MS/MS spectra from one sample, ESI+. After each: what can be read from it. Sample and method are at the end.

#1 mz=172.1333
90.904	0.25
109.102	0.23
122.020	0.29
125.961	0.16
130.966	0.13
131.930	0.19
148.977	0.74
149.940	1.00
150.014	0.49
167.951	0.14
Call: Tentative composition C9H18NO2+. Some main peaks are unassigned, so the spectrum may be mixed. Observed at 6.0 min.

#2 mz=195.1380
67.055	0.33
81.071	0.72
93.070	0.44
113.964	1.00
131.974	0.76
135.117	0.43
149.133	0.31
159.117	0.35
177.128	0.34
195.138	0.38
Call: C12H19O2+; most likely C12H18O2 as [M+H]+. No structure assigned. Likely class: Lactones. (p = 0.94). Observed at 6.9 min.
Fragment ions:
m/z 67.055 C5H7+
m/z 81.071 C6H9+
m/z 93.070 C7H9+
m/z 135.117 C10H15+ (loss of C2H4O2)
m/z 149.133 C11H17+ (loss of CH2O2)
m/z 159.117 C12H15+ (loss of 2 H2O)
m/z 177.128 C12H17O+ (loss of H2O)
m/z 195.138 C12H19O2+ precursor

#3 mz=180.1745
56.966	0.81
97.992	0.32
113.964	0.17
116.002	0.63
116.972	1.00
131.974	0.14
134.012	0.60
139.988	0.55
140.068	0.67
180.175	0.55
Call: The ion is C12H22N+. Possibly formed in the source. Some main peaks are unassigned, so the spectrum may be mixed. Observed at 5.2 min.

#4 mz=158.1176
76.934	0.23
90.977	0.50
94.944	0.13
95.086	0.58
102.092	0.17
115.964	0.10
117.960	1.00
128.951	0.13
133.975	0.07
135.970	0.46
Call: The ion is C8H16NO2+. Some main peaks are unassigned, so the spectrum may be mixed. Observed at 7.2 min.

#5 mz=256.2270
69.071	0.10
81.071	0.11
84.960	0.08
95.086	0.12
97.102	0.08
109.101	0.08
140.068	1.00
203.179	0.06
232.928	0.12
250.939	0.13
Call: C15H30NO2+; most likely C15H26O2 as [M+NH4]+. No structure assigned. Some main peaks are unassigned, so the spectrum may be mixed. Observed at 5.5 min.

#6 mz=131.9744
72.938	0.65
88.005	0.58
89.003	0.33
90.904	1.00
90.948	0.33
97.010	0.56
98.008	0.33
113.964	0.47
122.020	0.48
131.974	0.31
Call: Reads as inorganic or metal-containing ion. (p = 0.80). Observed at 6.1 min.

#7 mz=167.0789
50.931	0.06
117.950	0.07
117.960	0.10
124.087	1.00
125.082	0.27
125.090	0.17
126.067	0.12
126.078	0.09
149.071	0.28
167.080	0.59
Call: By mass alone: 126.067 C5H8N3O+, 125.082 C5H9N4+. Observed at 11.7 min.

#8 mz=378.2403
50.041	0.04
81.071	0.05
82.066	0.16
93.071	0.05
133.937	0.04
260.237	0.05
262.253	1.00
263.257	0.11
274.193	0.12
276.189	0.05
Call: The ion is C18H37NO5P+. This scan alone may not settle the call. Observed at 5.2 min.

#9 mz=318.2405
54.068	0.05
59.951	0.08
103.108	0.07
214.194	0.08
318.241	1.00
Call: The ion is C18H33NNaO2+. This ion alone may not settle the call. Observed at 6.5 min.

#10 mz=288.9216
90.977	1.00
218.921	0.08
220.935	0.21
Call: Reads as inorganic or metal-containing ion. This scan alone may not settle the call. (p = 0.78). Observed at 5.0 min.

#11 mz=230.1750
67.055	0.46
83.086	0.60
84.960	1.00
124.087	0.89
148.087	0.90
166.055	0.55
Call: Tentative composition C12H24NO3+. Observed at 6.9 min.

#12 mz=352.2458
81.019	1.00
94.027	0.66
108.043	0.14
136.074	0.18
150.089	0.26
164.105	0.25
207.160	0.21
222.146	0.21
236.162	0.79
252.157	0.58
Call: C18H35NNaO4+; most likely C18H35NO4 as [M+Na]+. No structure assigned. This scan alone may not settle the call. (p = 0.71). Observed at 6.9 min.
Candidates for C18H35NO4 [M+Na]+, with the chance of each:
CCCCCCCCC1OOC(CCCCCCCC(N)=O)O1 (in silico): 12%
something else: 88%
Fragment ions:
m/z 81.019 CH5O4+
m/z 94.027 C3H5NNaO+
m/z 108.043 C4H7NNaO+
m/z 136.074 C6H11NNaO+
m/z 150.089 C7H13NNaO+
m/z 164.105 C8H15NNaO+
m/z 207.160 C10H23O4+
m/z 222.146 C11H21NNaO2+
m/z 236.162 C12H23NNaO2+
m/z 252.157 C12H23NNaO3+

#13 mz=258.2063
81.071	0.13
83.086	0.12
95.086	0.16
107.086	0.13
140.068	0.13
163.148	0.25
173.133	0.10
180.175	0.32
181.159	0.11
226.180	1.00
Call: C14H28NO3+; most likely C14H27NO3 as [M+H]+. No structure assigned. (p = 0.86). Observed at 5.2 min.
Fragment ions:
m/z 81.071 C6H9+
m/z 83.086 C6H11+
m/z 95.086 C7H11+
m/z 107.086 C8H11+
m/z 163.148 C12H19+ (loss of C2H9NO3)
m/z 173.133 C13H17+ (loss of CH11NO3)
m/z 180.175 C12H22N+ (loss of C2H6O3)
m/z 181.159 C12H21O+ (loss of C2H7NO2)
m/z 226.180 C13H24NO2+ (loss of CH4O)

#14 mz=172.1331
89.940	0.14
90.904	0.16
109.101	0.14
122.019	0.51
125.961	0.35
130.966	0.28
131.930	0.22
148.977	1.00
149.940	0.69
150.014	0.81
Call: Tentative composition C9H18NO2+. Some main peaks are unassigned, so the spectrum may be mixed. Observed at 5.0 min.

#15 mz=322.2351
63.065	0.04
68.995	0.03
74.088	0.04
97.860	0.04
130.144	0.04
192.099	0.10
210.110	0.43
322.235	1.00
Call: Tentative composition C17H33NNaO3+. (p = 0.74). Observed at 6.3 min.
Candidates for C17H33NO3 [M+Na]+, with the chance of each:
octan-2-yl 7-acetamidoheptanoate, CCCCCCC(C)OC(=O)CCCCCCNC(C)=O: 11%
something else: 89%
Fragment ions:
m/z 68.995 CH2NaO2+
m/z 192.099 C9H15NNaO2+
m/z 210.110 C9H17NNaO3+
m/z 322.235 C17H33NNaO3+ precursor

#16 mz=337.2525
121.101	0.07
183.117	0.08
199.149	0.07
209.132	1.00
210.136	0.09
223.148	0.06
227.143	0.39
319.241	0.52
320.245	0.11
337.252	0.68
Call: Tentative composition C24H33O+. (p = 0.84). Observed at 4.9 min.
Fragment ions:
m/z 121.101 C9H13+
m/z 183.117 C14H15+
m/z 199.149 C15H19+
m/z 209.132 C16H17+
m/z 223.148 C17H19+
m/z 227.143 C16H19O+
m/z 337.252 C24H33O+ precursor

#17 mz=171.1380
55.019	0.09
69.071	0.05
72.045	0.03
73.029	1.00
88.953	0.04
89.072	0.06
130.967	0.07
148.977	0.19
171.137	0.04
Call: Likely the lipid FA 10:1 (C10H18O2, [M+H]+). (p = 0.73). Observed at 5.7 min.
Fragment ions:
m/z 55.019 C3H3O+
m/z 69.071 C5H9+
m/z 73.029 C3H5O2+ (loss of C7H14)
m/z 171.137 C10H19O2+ precursor

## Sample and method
Organism: Rattus norvegicus
Acquired on: Q Exactive
Study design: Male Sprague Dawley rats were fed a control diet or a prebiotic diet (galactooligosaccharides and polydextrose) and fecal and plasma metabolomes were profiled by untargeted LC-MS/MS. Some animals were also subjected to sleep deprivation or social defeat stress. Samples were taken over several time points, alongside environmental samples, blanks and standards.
Extract: methanol-water methanol-water (4:1)
Strain: Sprague Dawley
Method: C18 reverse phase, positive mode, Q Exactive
Material: blood plasma
Time: time point 4
Sleep: ad libitum
Treatment: prebiotic diet (GOS and polydextrose)
Latitude and longitude as deposited: 42.06 N, 87.67 W
Title: ONR Primary - Stool and Plasma
